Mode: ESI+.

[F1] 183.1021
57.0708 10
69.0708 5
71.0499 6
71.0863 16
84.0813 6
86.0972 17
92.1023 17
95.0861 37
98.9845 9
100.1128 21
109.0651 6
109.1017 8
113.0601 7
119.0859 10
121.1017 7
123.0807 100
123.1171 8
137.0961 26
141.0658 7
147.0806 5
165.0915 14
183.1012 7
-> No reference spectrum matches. Formula: undetermined. Neutral losses: C2H4O2 to 123.0807. By mass alone: 123.1171 C9H15+, 121.1017 C9H13+, 119.0859 C9H11+, 113.0601 C6H9O2+, 109.1017 C8H13+, 109.0651 C7H9O+, 95.0861 C7H11+, 71.0863 C5H11+, 71.0499 C4H7O+, 69.0708 C5H9+, 57.0708 C4H9+. The spectrum may be mixed. Retention 3.5 min. Energy setting: 30.

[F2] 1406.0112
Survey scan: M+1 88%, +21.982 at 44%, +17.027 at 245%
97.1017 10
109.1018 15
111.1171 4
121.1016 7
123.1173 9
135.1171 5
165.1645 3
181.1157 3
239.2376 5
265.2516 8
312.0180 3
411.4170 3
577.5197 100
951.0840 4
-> The ion is C77H147O17P2+. Some main peaks are unassigned, so the spectrum may be mixed. Retention 3.3 min. Energy setting: 30.

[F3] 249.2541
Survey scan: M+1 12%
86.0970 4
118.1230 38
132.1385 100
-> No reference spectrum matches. Formula: undetermined. By mass alone: 132.1385 C7H18NO+, 118.1230 C6H16NO+. Retention 3.5 min. Energy setting: 30.

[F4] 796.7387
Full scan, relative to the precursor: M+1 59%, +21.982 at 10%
57.0707 44 C4H9+
69.0704 29 C5H9+
71.0863 45 C5H11+
81.0706 39 C6H9+
83.0866 25 C6H11+
85.1020 28 C6H13+
92.1006 36
92.1063 29
95.0862 59 C7H11+
109.1016 25 C8H13+
184.0740 29 C9H12O4+•
523.4723 100
551.4985 54
-> The ion is C49H98NO6+. Retention 3.6 min. Energy setting: 30.

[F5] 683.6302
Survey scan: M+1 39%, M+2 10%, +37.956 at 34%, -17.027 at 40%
59.0614 100 C2H7N2+
66.0603 6
88.1127 10 C5H14N+
92.1009 9
92.1059 13
433.3254 9
546.3351 7
587.5814 9 C40H75O2+
-> Best ion formula, uncertain: C41H83N2O5+. This ion alone may not settle the call. Retention 3.3 min. Energy setting: 30.

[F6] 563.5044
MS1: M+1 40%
50.0798 12
55.0552 18 C4H7+
57.0708 54 C4H9+
59.0613 55
67.0550 23 C5H7+
69.0708 77 C5H9+
71.0863 55 C5H11+
75.9264 14
83.0864 47 C6H11+
85.1020 16 C6H13+
92.1049 100
95.0861 29 C7H11+
97.1017 24 C7H13+
98.9488 15
109.1013 25 C8H13+
121.1021 16 C9H13+
123.1177 22 C9H15+
158.1025 16
348.0541 17
563.4995 20
-> The ion is C36H67O4+. A better scan would help confirm this. Retention 3.3 min. Energy setting: 30.

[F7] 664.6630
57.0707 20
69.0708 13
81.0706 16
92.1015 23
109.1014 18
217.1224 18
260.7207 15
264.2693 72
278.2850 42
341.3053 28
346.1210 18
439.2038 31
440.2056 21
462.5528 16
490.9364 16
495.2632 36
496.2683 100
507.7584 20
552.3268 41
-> The ion is C43H86NO3+. A better scan would help confirm this. Some main peaks are unassigned, so the spectrum may be mixed. The spectrum may be mixed. Retention 3.4 min. Energy setting: 30.

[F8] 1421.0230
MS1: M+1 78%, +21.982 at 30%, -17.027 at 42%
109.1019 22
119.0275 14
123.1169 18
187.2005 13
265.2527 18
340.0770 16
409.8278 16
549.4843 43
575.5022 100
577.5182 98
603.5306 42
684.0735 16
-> The ion is C77H148NO17P2+. Some main peaks are unassigned, so the spectrum may be mixed. Retention 3.3 min. Energy setting: 30.

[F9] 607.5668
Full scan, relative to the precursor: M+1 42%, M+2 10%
55.0552 10 C4H7+
57.0709 100 C4H9+
59.0614 5
67.0551 18 C5H7+
69.0707 20 C5H9+
71.0864 85 C5H11+
81.0705 42 C6H9+
83.0863 30 C6H11+
85.1019 60 C6H13+
92.1019 4
95.0862 66 C7H11+
97.1018 41 C7H13+
99.1174 8 C7H15+
109.1018 33 C8H13+
111.1172 18 C8H15+
123.1172 16 C9H15+
137.1327 10 C10H17+
151.1484 6 C11H19+
267.2687 13 C18H35O+
474.3679 3
607.5667 82 C39H75O4+ precursor
-> Likely formula C39H76O5 ([M+H-H2O]+, ion C39H75O4+). Class: Glycerolipids. Retention 3.4 min. Energy setting: 30.

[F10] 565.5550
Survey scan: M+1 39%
57.0344 36 C3H5O+
57.0708 100 C4H9+
59.0613 72
71.0863 97 C5H11+
85.1019 76 C6H13+
92.1045 46
282.2800 51
310.3100 51
436.6577 28
446.5026 26
-> Best ion formula, uncertain: C37H73O3+. This ion alone may not settle the call. Retention 3.3 min. Energy setting: 30.

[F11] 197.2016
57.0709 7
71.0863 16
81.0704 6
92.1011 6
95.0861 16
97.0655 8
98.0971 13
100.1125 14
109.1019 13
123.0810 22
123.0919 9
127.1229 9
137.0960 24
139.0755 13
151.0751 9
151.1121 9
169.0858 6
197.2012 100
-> Best ion formula, uncertain: C12H25N2+. This spectrum alone may not be enough to confirm it. The spectrum may be mixed. Retention 3.4 min. Energy setting: 30.

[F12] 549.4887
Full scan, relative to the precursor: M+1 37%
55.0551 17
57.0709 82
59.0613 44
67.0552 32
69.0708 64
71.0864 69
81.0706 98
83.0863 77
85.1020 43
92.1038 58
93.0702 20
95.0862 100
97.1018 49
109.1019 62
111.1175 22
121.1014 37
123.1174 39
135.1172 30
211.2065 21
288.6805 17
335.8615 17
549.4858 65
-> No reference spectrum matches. Formula: undetermined. By mass alone: 135.1172 C10H15+, 123.1174 C9H15+, 121.1014 C9H13+, 111.1175 C8H15+, 109.1019 C8H13+, 97.1018 C7H13+, 95.0862 C7H11+, 93.0702 C7H9+, 85.1020 C6H13+, 83.0863 C6H11+, 81.0706 C6H9+, 71.0864 C5H11+, 69.0708 C5H9+, 67.0552 C5H7+, 59.0613 C2H7N2+, 55.0551 C4H7+. Retention 3.3 min. Energy setting: 30.

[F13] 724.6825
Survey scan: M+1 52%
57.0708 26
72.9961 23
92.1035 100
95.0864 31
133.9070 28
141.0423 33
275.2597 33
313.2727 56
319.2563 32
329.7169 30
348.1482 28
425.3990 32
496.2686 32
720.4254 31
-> Best ion formula, uncertain: C45H90NO5+. Some main peaks are unassigned, so the spectrum may be mixed. Retention 3.4 min. Energy setting: 30.

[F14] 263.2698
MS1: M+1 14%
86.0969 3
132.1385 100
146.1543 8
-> Possibly a dimer of the ion at 132.1385. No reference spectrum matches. Formula: undetermined. By mass alone: 146.1543 C8H20NO+, 132.1385 C7H18NO+. Retention 3.5 min. Energy setting: 30.

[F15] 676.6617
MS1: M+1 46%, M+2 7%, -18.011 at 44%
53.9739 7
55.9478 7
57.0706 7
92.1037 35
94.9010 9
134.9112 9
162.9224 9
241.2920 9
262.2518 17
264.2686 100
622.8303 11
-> Best ion formula, uncertain: C44H86NO3+. Retention 3.3 min. Energy setting: 30.

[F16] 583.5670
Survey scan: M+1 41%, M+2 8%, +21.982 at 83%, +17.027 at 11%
57.0345 22 C3H5O+
57.0709 70 C4H9+
59.0613 24
67.0552 8 C5H7+
69.0708 9 C5H9+
71.0864 69 C5H11+
81.0704 16 C6H9+
81.9009 9
83.0863 14 C6H11+
85.1020 43 C6H13+
92.1010 17
95.0860 24 C7H11+
97.1021 16 C7H13+
109.1019 11 C8H13+
161.1830 10
167.0372 11
209.2195 12
264.2325 11
313.2738 100
328.7429 10
446.7009 13
-> The ion is C37H75O4+. Retention 3.3 min. Energy setting: 30.

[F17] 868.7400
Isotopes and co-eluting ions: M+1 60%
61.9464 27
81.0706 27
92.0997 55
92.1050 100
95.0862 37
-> Best ion formula, uncertain: C53H99NNaO6+. This ion alone may not settle the call. Some main peaks are unassigned, so the spectrum may be mixed. Retention 3.5 min. Energy setting: 30.

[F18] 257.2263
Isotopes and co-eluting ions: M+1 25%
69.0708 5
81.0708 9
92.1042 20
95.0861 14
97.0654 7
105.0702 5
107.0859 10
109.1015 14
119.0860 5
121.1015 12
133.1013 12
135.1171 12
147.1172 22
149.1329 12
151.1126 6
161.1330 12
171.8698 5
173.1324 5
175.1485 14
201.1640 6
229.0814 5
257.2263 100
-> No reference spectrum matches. Formula: undetermined. Neutral losses: C4H8 to 201.1640. By mass alone: 161.1330 C12H17+, 149.1329 C11H17+, 147.1172 C11H15+, 135.1171 C10H15+, 133.1013 C10H13+, 121.1015 C9H13+, 119.0860 C9H11+, 109.1015 C8H13+, 107.0859 C8H11+, 105.0702 C8H9+, 95.0861 C7H11+, 81.0708 C6H9+, 69.0708 C5H9+. Retention 3.6 min. Energy setting: 30.

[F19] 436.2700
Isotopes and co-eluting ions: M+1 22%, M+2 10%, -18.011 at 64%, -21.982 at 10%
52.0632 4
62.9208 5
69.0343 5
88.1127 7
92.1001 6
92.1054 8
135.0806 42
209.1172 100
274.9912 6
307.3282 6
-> Best ion formula, uncertain: C24H38NO6+. This ion alone may not settle the call. Retention 3.5 min. Energy setting: 30.

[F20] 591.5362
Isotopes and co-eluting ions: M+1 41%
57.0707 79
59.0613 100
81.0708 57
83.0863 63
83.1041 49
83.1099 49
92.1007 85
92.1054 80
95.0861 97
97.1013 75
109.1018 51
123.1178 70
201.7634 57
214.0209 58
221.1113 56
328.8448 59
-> The ion is C38H71O4+. A better scan would help confirm this. Some main peaks are unassigned, so the spectrum may be mixed. Retention 3.4 min. Energy setting: 30.

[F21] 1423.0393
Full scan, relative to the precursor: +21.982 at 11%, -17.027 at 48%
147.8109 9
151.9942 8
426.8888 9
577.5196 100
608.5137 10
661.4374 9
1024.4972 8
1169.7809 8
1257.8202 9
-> Best ion formula, uncertain: C77H150NO17P2+. Some main peaks are unassigned, so the spectrum may be mixed. Retention 3.4 min. Energy setting: 30.

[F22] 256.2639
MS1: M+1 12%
88.0765 17 C4H10NO+
244.0088 14
256.2636 100 C16H34NO+ precursor
-> The ion is C16H34NO+. A better scan would help confirm this. Retention 3.4 min. Energy setting: 30.
Possible structures for C16H33NO [M+H]+ (probability): Palmitamide, CCCCCCCCCCCCCCCC(N)=O, p=0.24; something else, p=0.76

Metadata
Species: Homo sapiens
Mass spectrometer: Thermo Q Exactive Orbitrap
Extract: methanol
Material: melanoma cells
Strain: A375
Method: positive ion mode, C18 reversed phase
This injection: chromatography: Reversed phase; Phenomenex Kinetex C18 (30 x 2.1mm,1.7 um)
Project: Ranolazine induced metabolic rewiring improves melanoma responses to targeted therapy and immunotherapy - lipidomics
